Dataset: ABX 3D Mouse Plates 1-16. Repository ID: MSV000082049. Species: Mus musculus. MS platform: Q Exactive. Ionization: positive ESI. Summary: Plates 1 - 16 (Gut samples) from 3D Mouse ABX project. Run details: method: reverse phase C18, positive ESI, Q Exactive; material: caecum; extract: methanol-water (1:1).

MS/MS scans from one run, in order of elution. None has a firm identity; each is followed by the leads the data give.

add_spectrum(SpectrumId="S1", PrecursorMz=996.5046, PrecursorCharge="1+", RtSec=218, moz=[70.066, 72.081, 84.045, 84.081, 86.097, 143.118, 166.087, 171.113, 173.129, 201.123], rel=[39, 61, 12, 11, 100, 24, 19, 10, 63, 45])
Low-mass fragments fit 173.129 C8H17N2O2+, 171.113 C8H15N2O2+, 166.087 C9H12NO2+, 143.118 C7H15N2O+, 86.097 C5H12N+, 84.081 C5H10N+, 84.045 C4H6NO+, 72.081 C4H10N+, 70.066 C4H8N+.

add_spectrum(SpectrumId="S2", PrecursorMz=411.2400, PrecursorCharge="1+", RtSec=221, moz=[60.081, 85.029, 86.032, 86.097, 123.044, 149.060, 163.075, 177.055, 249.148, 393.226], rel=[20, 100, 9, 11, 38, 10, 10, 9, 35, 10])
Low-mass fragments fit 123.044 C7H7O2+, 86.097 C5H12N+, 85.029 C4H5O2+, 60.081 C3H10N+. Candidate ion formulas, none certain: C23H31N4O3+, score 0.45.

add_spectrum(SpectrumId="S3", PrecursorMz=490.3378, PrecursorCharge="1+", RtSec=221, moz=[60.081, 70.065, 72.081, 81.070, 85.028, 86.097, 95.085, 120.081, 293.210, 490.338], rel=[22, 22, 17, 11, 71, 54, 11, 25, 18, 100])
A weak lead: CAR 18:1;O4, C25H47NO8, [M+H]+. A better scan would help confirm this. Estimated probability 0.81.
Annotated peaks: 60.081 C3H10N+ | 70.065 C4H8N+ | 72.081 C4H10N+ | 81.070 C6H9+ | 85.028 C4H5O2+ | 86.097 C5H12N+ | 95.085 C7H11+ | 120.081 C8H10N+ | 490.338 C25H48NO8+ (precursor)

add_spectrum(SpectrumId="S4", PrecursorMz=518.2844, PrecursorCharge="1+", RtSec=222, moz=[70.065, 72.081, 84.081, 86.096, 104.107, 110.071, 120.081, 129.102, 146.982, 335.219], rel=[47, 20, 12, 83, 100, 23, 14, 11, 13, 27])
A weak lead: PC 15:0, C23H46NO8P, [M+Na]+. A better scan would help confirm this. Estimated probability 0.70.
Annotated peaks: 70.065 C4H8N+ | 72.081 C4H10N+ | 84.081 C5H10N+ | 86.096 C5H12N+ | 104.107 C5H14NO+ | 120.081 C8H10N+ | 146.982 C2H5NaO4P+ | 335.219 C18H32NaO4+

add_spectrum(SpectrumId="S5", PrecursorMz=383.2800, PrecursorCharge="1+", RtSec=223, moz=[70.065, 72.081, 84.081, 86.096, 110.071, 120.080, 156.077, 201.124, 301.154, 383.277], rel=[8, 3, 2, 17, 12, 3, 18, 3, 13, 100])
Low-mass fragments fit 156.077 C6H10N3O2+, 120.080 C8H10N+, 110.071 C5H8N3+, 86.096 C5H12N+, 84.081 C5H10N+, 72.081 C4H10N+, 70.065 C4H8N+.

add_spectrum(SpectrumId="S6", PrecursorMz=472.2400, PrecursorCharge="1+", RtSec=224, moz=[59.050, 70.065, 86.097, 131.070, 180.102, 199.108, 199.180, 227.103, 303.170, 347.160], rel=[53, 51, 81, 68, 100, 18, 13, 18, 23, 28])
Best ion formula, uncertain: C20H34N5O8+. This ion alone may not settle the call. Estimated probability 0.62.
Annotated peaks: 59.050 C3H7O+ | 70.065 C4H8N+ | 86.097 C5H12N+ | 131.070 C6H11O3+ | 180.102 C10H14NO2+ | 199.108 C9H15N2O3+ | 199.180 C11H23N2O+ | 227.103 C10H15N2O4+ | 303.170 C17H23N2O3+ | 347.160 C18H23N2O5+

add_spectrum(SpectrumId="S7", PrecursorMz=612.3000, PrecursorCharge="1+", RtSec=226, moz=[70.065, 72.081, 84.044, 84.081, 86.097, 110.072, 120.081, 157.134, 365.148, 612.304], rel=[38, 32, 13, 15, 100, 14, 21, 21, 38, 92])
Low-mass fragments fit 157.134 C8H17N2O+, 120.081 C8H10N+, 110.072 C5H8N3+, 86.097 C5H12N+, 84.081 C5H10N+, 84.044 C4H6NO+, 72.081 C4H10N+, 70.065 C4H8N+.

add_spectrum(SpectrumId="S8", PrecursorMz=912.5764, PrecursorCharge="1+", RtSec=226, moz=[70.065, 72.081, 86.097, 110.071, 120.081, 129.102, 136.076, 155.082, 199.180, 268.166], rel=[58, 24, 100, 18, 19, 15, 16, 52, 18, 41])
Low-mass fragments fit 155.082 C7H11N2O2+, 136.076 C8H10NO+, 120.081 C8H10N+, 110.071 C5H8N3+, 86.097 C5H12N+, 72.081 C4H10N+, 70.065 C4H8N+.

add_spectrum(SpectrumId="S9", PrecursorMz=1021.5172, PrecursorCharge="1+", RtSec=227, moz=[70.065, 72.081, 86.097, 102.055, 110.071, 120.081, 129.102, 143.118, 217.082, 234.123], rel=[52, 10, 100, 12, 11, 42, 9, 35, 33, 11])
Best ion formula, uncertain: C46H73N10O16+. Estimated probability 0.69.
Annotated peaks: 70.065 C4H8N+ | 72.081 C4H10N+ | 86.097 C5H12N+ | 102.055 C4H8NO2+ | 110.071 C5H8N3+ | 120.081 C8H10N+ | 143.118 C7H15N2O+ | 217.082 C8H13N2O5+ | 234.123 C12H16N3O2+

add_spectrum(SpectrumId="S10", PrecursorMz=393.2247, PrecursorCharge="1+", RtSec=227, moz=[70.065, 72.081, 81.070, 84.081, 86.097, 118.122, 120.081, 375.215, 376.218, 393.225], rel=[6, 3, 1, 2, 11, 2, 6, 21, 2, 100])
Precursor loses H2O to 375.215. Low-mass fragments fit 120.081 C8H10N+, 118.122 C6H16NO+, 86.097 C5H12N+, 84.081 C5H10N+, 81.070 C6H9+, 72.081 C4H10N+, 70.065 C4H8N+.

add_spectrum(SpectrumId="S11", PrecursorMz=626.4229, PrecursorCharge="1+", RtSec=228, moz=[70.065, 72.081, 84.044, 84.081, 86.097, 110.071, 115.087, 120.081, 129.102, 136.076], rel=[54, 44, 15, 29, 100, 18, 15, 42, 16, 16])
The ion is C30H56N7O7+. Likely class: Carboxylic acids and derivatives. A better scan would help confirm this. Estimated probability 0.96.
Annotated peaks: 70.065 C4H8N+ | 72.081 C4H10N+ | 84.044 C4H6NO+ | 84.081 C5H10N+ | 86.097 C5H12N+ | 110.071 C5H8N3+ | 115.087 C5H11N2O+ | 120.081 C8H10N+ | 136.076 C8H10NO+

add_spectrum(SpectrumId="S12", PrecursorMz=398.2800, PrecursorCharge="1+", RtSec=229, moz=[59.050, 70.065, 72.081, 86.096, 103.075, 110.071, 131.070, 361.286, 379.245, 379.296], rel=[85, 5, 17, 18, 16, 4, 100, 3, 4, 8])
Low-mass fragments fit 131.070 C6H11O3+, 103.075 C5H11O2+, 86.096 C5H12N+, 72.081 C4H10N+, 59.050 C3H7O+.

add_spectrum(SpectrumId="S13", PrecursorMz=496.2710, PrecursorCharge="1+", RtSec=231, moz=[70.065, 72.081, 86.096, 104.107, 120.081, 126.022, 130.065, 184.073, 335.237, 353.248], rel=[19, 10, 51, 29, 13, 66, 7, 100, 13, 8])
Low-mass fragments fit 130.065 C9H8N+, 120.081 C8H10N+, 104.107 C5H14NO+, 86.096 C5H12N+, 72.081 C4H10N+, 70.065 C4H8N+.

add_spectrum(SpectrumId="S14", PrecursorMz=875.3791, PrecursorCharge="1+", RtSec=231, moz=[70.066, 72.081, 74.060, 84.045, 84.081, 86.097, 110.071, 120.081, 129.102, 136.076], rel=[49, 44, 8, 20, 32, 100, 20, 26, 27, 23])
Low-mass fragments fit 136.076 C8H10NO+, 120.081 C8H10N+, 110.071 C5H8N3+, 86.097 C5H12N+, 84.081 C5H10N+, 84.045 C4H6NO+, 74.060 C3H8NO+, 72.081 C4H10N+, 70.066 C4H8N+.

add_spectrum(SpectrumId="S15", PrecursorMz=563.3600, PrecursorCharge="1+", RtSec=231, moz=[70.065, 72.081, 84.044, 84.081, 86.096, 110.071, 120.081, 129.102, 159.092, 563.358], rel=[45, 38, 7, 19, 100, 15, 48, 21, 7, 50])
Low-mass fragments fit 159.092 C10H11N2+, 120.081 C8H10N+, 110.071 C5H8N3+, 86.096 C5H12N+, 84.081 C5H10N+, 84.044 C4H6NO+, 72.081 C4H10N+, 70.065 C4H8N+.

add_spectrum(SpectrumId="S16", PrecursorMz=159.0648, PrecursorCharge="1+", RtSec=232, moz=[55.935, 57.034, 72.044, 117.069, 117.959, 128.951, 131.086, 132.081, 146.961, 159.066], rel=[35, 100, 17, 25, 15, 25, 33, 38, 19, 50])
Likely formula C7H10O4 ([M+H]+, ion C7H11O4+).

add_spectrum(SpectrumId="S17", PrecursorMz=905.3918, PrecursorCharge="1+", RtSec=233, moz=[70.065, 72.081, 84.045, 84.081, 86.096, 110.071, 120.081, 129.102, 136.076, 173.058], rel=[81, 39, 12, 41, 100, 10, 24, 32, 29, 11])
Low-mass fragments fit 136.076 C8H10NO+, 120.081 C8H10N+, 110.071 C5H8N3+, 86.096 C5H12N+, 84.081 C5H10N+, 84.045 C4H6NO+, 72.081 C4H10N+, 70.065 C4H8N+.

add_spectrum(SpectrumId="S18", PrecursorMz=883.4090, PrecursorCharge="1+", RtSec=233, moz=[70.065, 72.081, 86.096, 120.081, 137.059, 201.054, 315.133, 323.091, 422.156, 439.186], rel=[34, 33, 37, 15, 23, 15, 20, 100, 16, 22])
Low-mass fragments fit 120.081 C8H10N+, 86.096 C5H12N+, 72.081 C4H10N+, 70.065 C4H8N+.

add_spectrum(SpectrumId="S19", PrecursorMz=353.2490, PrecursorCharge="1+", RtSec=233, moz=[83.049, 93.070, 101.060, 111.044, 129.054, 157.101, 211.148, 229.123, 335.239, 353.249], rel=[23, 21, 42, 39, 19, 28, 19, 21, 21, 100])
Precursor loses H2O to 335.239. Low-mass fragments fit 157.101 C12H13+, 129.054 C6H9O3+, 111.044 C6H7O2+, 101.060 C5H9O2+, 93.070 C7H9+, 83.049 C5H7O+.

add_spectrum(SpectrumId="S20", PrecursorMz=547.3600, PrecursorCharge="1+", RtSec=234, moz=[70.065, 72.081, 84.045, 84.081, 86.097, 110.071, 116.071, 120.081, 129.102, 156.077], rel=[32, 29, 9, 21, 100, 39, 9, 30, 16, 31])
Low-mass fragments fit 156.077 C6H10N3O2+, 120.081 C8H10N+, 116.071 C5H10NO2+, 110.071 C5H8N3+, 86.097 C5H12N+, 84.081 C5H10N+, 84.045 C4H6NO+, 72.081 C4H10N+, 70.065 C4H8N+. Candidate ion formulas, none certain: C28H47N6O5+, score 0.11.

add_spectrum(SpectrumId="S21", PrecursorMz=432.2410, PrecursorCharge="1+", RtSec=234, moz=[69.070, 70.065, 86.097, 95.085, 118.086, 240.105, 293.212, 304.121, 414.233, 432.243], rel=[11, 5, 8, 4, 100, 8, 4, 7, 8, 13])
Best ion formula, uncertain: C21H38NO6S+. A better scan would help confirm this. Estimated probability 0.72.
Annotated peaks: 69.070 C5H9+ | 70.065 C4H8N+ | 86.097 C5H12N+ | 95.085 C7H11+ | 118.086 C5H12NO2+ | 240.105 C12H18NO2S+ | 293.212 C18H29O3+ | 304.121 C13H22NO5S+ | 432.243 C21H38NO6S+ (precursor)

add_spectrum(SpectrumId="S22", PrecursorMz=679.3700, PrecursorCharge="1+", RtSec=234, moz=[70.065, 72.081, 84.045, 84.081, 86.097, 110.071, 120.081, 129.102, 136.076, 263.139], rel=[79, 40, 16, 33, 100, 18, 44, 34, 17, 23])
Low-mass fragments fit 136.076 C8H10NO+, 120.081 C8H10N+, 110.071 C5H8N3+, 86.097 C5H12N+, 84.081 C5H10N+, 84.045 C4H6NO+, 72.081 C4H10N+, 70.065 C4H8N+.

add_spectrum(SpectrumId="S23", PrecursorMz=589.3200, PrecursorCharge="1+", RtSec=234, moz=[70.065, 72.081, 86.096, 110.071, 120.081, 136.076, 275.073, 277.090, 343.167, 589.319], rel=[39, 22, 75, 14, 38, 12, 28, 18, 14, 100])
Candidate ion formulas, none certain: C25H45N6O10+, score 0.63. If right, neutral C25H44N6O10, [M+H]+. Assuming C25H45N6O10+: peaks explained: 277.090 C7H13N6O6+, 275.073 C7H11N6O6+, 136.076 C8H10NO+, 120.081 C8H10N+, 110.071 C5H8N3+, 86.096 C5H12N+, 72.081 C4H10N+, 70.065 C4H8N+.

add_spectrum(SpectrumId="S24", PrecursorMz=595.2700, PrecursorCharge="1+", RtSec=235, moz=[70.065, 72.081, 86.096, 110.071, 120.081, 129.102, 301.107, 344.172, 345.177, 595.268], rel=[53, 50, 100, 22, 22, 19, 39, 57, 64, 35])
Low-mass fragments fit 120.081 C8H10N+, 110.071 C5H8N3+, 86.096 C5H12N+, 72.081 C4H10N+, 70.065 C4H8N+.

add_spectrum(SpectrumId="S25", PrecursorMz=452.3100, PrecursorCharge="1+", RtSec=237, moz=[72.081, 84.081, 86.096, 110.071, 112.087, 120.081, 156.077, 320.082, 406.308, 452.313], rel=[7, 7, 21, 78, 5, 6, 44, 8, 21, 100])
Best ion formula, uncertain: C24H42N3O5+. Estimated probability 0.62.
Candidates for C24H41N3O5 [M+H]+, with the chance of each: O=C(O)CCCCCCCCCCCCCCCCC(=O)NC(Cc1cnc[nH]1)C(=O)O (in silico), p=0.21 | not listed, p=0.79
Annotated peaks: 72.081 C4H10N+ | 84.081 C5H10N+ | 86.096 C5H12N+ | 110.071 C5H8N3+ | 112.087 C5H10N3+ | 120.081 C8H10N+ | 156.077 C6H10N3O2+ | 406.308 C23H40N3O3+ | 452.313 C24H42N3O5+ (precursor)

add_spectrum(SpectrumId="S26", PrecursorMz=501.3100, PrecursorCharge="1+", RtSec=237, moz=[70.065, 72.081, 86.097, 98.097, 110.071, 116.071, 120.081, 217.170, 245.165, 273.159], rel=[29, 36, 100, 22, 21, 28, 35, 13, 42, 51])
Low-mass fragments fit 120.081 C8H10N+, 116.071 C5H10NO2+, 110.071 C5H8N3+, 98.097 C6H12N+, 86.097 C5H12N+, 72.081 C4H10N+, 70.065 C4H8N+. Candidate ion formulas, none certain: C32H41N2O3+, score 0.22.

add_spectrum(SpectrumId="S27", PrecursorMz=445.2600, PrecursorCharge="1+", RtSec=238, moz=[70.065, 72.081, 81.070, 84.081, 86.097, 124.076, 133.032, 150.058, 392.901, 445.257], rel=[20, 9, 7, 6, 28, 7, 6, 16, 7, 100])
Low-mass fragments fit 124.076 C7H10NO+, 86.097 C5H12N+, 84.081 C5H10N+, 81.070 C6H9+, 72.081 C4H10N+, 70.065 C4H8N+.

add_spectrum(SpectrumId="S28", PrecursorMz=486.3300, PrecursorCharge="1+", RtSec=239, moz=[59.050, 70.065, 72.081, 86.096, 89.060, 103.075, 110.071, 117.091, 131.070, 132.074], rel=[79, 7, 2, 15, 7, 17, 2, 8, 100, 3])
Low-mass fragments fit 131.070 C6H11O3+, 117.091 C6H13O2+, 103.075 C5H11O2+, 89.060 C4H9O2+, 86.096 C5H12N+, 70.065 C4H8N+, 59.050 C3H7O+.

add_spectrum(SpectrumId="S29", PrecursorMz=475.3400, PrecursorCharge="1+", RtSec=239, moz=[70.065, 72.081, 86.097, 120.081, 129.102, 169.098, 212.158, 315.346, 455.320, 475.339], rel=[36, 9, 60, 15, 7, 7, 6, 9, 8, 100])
Low-mass fragments fit 120.081 C8H10N+, 86.097 C5H12N+, 72.081 C4H10N+, 70.065 C4H8N+.

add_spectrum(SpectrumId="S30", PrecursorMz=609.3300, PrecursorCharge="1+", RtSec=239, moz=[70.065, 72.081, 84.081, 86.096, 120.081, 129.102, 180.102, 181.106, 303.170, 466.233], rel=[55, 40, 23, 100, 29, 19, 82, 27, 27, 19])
Best ion formula, uncertain: C33H45N4O7+. Estimated probability 0.52.
Annotated peaks: 70.065 C4H8N+ | 72.081 C4H10N+ | 84.081 C5H10N+ | 86.096 C5H12N+ | 120.081 C8H10N+ | 180.102 C10H14NO2+ | 303.170 C17H23N2O3+ | 466.233 C26H32N3O5+

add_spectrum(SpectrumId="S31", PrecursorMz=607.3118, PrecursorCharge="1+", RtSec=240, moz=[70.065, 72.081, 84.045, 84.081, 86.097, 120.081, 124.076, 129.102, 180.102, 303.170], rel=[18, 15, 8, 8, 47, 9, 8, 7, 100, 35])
Likely formula C33H42N4O7 ([M+H]+, ion C33H43N4O7+). Likely class: Tetrapyrroles and derivatives. A better scan would help confirm this. Estimated probability 0.80.
Annotated peaks: 70.065 C4H8N+ | 72.081 C4H10N+ | 84.045 C4H6NO+ | 84.081 C5H10N+ | 86.097 C5H12N+ | 120.081 C8H10N+ | 124.076 C7H10NO+ | 180.102 C10H14NO2+ | 303.170 C17H23N2O3+

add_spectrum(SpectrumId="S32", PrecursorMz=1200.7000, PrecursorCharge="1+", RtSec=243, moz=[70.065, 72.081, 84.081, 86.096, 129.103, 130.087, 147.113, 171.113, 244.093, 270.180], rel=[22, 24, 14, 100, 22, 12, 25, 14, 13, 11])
Low-mass fragments fit 171.113 C8H15N2O2+, 147.113 C6H15N2O2+, 130.087 C6H12NO2+, 86.096 C5H12N+, 84.081 C5H10N+, 72.081 C4H10N+, 70.065 C4H8N+.

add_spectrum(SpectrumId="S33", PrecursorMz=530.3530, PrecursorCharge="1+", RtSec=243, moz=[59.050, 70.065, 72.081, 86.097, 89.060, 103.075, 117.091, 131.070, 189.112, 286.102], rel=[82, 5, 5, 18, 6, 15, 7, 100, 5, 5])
Best ion formula, uncertain: C24H52NO11+. The call may need more than this one scan. Estimated probability 0.54.
Annotated peaks: 59.050 C3H7O+ | 89.060 C4H9O2+ | 103.075 C5H11O2+ | 117.091 C6H13O2+ | 131.070 C6H11O3+ | 189.112 C9H17O4+

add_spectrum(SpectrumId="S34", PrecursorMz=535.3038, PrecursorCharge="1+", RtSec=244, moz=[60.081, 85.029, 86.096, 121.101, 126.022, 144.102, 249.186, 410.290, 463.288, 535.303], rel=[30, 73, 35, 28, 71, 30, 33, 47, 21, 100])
Low-mass fragments fit 144.102 C7H14NO2+, 121.101 C9H13+, 86.096 C5H12N+, 85.029 C4H5O2+, 60.081 C3H10N+. Candidate ion formulas, none certain: C25H47N2O8S+, score 0.29.
